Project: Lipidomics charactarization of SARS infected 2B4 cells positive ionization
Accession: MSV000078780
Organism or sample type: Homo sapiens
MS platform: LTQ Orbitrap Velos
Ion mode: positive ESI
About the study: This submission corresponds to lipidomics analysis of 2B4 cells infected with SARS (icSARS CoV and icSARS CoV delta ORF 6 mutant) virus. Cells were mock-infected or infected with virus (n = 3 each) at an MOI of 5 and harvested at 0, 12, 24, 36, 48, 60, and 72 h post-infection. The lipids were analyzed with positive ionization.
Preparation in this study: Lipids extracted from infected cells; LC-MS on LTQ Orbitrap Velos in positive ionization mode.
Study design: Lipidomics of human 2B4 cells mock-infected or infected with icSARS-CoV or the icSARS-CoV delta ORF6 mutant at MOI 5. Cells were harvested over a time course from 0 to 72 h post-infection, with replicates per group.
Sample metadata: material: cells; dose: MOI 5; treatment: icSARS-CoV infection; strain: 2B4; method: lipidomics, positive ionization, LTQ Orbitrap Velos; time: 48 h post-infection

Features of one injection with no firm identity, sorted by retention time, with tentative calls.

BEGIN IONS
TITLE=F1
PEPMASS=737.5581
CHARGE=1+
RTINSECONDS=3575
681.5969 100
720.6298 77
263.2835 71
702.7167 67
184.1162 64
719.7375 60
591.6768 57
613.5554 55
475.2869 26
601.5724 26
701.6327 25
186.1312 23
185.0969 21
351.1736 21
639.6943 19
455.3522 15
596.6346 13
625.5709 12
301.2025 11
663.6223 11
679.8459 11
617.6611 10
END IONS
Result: Ion formula probably C42H78N2O6P+. A better scan would help confirm this. Some main peaks are unassigned, so the spectrum may be mixed.

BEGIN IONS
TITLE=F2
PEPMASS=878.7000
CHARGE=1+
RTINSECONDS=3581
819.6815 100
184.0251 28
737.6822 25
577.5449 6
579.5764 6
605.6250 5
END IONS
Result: Mass differences fit C2H8NO4P to 737.6822. Ion formula probably C52H97NO7P+. A better scan would help confirm this.

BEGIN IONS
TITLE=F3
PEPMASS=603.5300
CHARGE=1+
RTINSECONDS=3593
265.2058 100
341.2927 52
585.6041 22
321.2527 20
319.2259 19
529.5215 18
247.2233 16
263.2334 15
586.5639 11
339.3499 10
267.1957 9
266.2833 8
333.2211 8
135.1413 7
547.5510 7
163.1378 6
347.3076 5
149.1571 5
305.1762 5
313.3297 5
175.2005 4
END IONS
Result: Ion formula C39H71O4+; adduct and structure open. A better scan would help confirm this.
